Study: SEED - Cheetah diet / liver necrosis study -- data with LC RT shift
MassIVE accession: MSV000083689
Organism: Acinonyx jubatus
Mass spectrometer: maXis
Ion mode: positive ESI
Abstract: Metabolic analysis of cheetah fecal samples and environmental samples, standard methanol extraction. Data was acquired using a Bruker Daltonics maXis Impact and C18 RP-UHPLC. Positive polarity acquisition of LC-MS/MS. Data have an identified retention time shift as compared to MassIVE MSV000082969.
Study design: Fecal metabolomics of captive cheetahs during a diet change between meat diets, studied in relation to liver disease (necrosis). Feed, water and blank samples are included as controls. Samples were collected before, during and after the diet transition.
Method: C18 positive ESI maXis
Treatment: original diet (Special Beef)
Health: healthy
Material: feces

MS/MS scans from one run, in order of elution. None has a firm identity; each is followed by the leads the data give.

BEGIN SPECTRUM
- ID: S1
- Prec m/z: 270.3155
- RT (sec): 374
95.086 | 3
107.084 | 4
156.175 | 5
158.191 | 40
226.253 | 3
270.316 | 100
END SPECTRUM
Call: [M]+ of C18H40N; best candidate, uncertain: Dimethyldioctylammonium, CCCCCCCC[N+](C)(C)CCCCCCCC. Likely class: Organonitrogen compounds. (p = 0.60).
Assigned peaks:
- 156.175 C10H22N+
- 158.191 C10H24N+
- 226.253 C15H32N+
- 270.316 C18H40N+ precursor
Chance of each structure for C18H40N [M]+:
- Dimethyldioctylammonium, CCCCCCCC[N+](C)(C)CCCCCCCC, p=0.60
- none of these, p=0.40

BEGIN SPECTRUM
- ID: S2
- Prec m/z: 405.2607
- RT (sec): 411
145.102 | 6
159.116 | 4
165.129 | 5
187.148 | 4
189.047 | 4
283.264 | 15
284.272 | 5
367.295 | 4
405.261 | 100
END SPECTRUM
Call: Composition C22H38NaO5+; not identified further. A better scan would help confirm this.

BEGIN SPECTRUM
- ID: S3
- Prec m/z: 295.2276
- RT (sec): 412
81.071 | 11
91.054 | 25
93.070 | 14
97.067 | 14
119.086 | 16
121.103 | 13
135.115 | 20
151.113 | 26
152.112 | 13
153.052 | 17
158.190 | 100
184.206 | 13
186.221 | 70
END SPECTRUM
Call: Best ion formula, uncertain: C18H31O3+. A better scan would help confirm this. Some main peaks are unassigned, so the spectrum may be mixed.

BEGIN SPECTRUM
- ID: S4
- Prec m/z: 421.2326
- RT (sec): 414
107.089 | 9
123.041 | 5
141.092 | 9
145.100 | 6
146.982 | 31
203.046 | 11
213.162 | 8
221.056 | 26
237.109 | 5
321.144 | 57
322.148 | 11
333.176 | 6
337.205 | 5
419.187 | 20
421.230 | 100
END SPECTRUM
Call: [M+Na]+ of C18H39O7P; best candidate, uncertain: Tri(butoxyethyl)phosphate, CCCCOCCOP(=O)(OCCOCCCC)OCCOCCCC. Likely class: Organic phosphoric acids and derivatives. A better scan would help confirm this. (p = 0.54).
Assigned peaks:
- 141.092 C8H13O2+
- 145.100 C11H13+
- 146.982 C2H5NaO4P+
- 321.144 C12H27NaO6P+
- 421.230 C18H39NaO7P+ precursor
Chance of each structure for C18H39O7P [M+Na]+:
- Tri(butoxyethyl)phosphate, CCCCOCCOP(=O)(OCCOCCCC)OCCOCCCC, p=0.60
- none of these, p=0.40

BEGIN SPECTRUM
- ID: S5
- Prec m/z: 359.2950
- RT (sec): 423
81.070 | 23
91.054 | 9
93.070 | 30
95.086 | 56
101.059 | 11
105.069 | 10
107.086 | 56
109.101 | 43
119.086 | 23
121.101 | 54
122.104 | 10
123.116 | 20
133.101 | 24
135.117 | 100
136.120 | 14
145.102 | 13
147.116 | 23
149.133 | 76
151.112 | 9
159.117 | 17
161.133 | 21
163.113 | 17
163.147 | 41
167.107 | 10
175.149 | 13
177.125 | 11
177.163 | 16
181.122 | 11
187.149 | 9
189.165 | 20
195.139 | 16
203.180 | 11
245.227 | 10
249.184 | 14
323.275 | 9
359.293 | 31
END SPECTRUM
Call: [M+H-H2O]+ of C24H40O3; best candidate, uncertain: Lithocholic acid, CC(CCC(=O)O)C1CCC2C3CCC4CC(O)CCC4(C)C3CCC12C. Likely class: Steroids and steroid derivatives. (p = 0.60).
Assigned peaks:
- 81.070 C6H9+
- 91.054 C7H7+
- 93.070 C7H9+
- 95.086 C7H11+
- 101.059 C5H9O2+
- 105.069 C8H9+
- 107.086 C8H11+
- 109.101 C8H13+
- 119.086 C9H11+
- 121.101 C9H13+
- 123.116 C9H15+
- 133.101 C10H13+
- 135.117 C10H15+
- 145.102 C11H13+
- 147.116 C11H15+
- 149.133 C11H17+
- 151.112 C10H15O+
- 159.117 C12H15+
- 161.133 C12H17+
- 167.107 C10H15O2+
- 175.149 C13H19+
- 177.163 C13H21+
- 181.122 C11H17O2+
- 189.165 C14H21+
- 195.139 C12H19O2+
- 203.180 C15H23+
- 249.184 C16H25O2+
- 359.293 C24H39O2+ precursor
Chance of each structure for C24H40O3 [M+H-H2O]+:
- Lithocholic acid, CC(CCC(=O)O)C1CCC2C3CCC4CC(O)CCC4(C)C3CCC12C, p=0.60
- CC(CCC(=O)O)C1CCC2C3CCC4CCCC(O)C4(C)C3CCC12C, p=0.04
- 7alpha-Hydroxy-5beta-cholan-24-oic Acid, CC(CCC(=O)O)C1CCC2C3C(O)CC4CCCCC4(C)C3CCC12C, p=0.03
- none of these, p=0.33

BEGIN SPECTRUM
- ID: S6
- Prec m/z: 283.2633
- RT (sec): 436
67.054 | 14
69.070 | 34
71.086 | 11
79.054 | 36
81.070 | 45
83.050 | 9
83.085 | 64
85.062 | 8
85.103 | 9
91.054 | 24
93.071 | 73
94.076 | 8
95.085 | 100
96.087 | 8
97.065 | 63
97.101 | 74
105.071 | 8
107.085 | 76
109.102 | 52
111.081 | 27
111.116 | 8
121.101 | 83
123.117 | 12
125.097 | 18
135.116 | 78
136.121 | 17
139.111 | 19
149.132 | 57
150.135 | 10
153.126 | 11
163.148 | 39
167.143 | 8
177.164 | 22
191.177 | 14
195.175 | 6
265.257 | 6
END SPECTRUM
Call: C18H35O2+; most likely C18H34O2 as [M+H]+. No structure assigned. (p = 0.85).
Assigned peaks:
- 67.054 C5H7+
- 69.070 C5H9+
- 71.086 C5H11+
- 79.054 C6H7+
- 81.070 C6H9+
- 83.050 C5H7O+
- 83.085 C6H11+
- 91.054 C7H7+
- 93.071 C7H9+
- 95.085 C7H11+
- 97.065 C6H9O+
- 97.101 C7H13+
- 105.071 C8H9+
- 107.085 C8H11+
- 109.102 C8H13+
- 111.081 C7H11O+
- 111.116 C8H15+
- 121.101 C9H13+
- 123.117 C9H15+
- 125.097 C8H13O+
- 135.116 C10H15+
- 139.111 C9H15O+
- 149.132 C11H17+
- 167.143 C11H19O+
- 195.175 C13H23O+

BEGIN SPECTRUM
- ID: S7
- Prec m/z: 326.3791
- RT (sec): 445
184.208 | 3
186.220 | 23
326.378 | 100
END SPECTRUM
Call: Composition C22H48N+; not identified further. A better scan would help confirm this.

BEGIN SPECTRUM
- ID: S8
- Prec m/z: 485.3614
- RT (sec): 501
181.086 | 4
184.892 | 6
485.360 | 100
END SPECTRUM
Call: Best ion formula, uncertain: C29H50NaO4+. This ion alone may not settle the call.

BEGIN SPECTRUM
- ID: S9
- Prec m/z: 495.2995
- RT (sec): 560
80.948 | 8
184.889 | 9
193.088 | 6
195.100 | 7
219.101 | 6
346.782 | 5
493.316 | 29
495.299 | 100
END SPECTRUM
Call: Best ion formula, uncertain: C33H39N2O2+. A better scan would help confirm this.

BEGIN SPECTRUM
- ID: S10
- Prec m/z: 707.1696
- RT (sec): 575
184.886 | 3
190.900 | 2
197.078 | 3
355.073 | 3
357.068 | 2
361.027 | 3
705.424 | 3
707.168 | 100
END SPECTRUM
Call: Reads as siloxane background ion. A better scan would help confirm this. (p = 0.93)

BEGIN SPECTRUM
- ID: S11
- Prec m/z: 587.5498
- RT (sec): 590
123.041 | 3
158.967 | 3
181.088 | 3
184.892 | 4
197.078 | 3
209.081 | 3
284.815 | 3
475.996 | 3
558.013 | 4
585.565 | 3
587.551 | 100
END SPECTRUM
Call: Composition C36H72N2NaO2+; not identified further. This ion alone may not settle the call.

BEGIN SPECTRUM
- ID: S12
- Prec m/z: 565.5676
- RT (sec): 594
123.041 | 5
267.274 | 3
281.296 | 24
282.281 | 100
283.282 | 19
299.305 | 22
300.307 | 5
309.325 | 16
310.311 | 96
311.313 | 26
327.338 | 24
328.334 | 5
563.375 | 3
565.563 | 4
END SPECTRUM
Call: Composition C36H73N2O2+; not identified further.

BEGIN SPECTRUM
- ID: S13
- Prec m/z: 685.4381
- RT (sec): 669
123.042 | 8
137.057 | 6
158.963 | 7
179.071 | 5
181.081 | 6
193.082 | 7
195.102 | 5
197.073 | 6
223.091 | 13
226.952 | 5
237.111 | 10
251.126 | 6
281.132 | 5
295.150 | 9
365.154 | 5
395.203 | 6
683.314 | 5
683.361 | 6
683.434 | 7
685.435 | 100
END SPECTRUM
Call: Best ion formula, uncertain: C42H63NaO4P+. This ion alone may not settle the call.

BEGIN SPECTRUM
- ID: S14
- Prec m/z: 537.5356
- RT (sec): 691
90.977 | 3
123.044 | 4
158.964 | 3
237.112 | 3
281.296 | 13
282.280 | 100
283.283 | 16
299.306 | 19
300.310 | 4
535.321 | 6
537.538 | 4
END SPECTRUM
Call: C34H69N2O2+; most likely C34H68N2O2 as [M+H]+. No structure assigned. A better scan would help confirm this. (p = 0.73).
Assigned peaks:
- 282.280 C18H36NO+
- 299.306 C18H39N2O+
- 537.538 C34H69N2O2+ precursor
Chance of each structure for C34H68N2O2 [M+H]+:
- N-[2-(hexadecanoylamino)ethyl]hexadecanamide, CCCCCCCCCCCCCCCC(=O)NCCNC(=O)CCCCCCCCCCCCCCC, p=0.32
- 2-hexyl-N-[2-(2-hexyldecanoylamino)ethyl]decanamide, CCCCCCCCC(CCCCCC)C(=O)NCCNC(=O)C(CCCCCC)CCCCCCCC, p=0.05
- none of these, p=0.63

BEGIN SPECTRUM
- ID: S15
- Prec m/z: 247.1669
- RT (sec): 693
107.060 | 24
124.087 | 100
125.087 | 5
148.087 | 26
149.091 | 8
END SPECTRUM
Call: Best ion formula, uncertain: C12H19N6+. (p = 0.74).
Assigned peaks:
- 107.060 C6H7N2+
- 124.087 C6H10N3+
- 148.087 C8H10N3+

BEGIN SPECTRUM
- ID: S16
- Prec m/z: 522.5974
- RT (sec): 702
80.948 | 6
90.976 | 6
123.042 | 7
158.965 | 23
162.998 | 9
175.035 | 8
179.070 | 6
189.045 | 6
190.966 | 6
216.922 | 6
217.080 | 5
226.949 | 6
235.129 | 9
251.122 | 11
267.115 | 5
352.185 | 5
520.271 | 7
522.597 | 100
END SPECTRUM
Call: Best ion formula, uncertain: C36H76N+. A better scan would help confirm this.
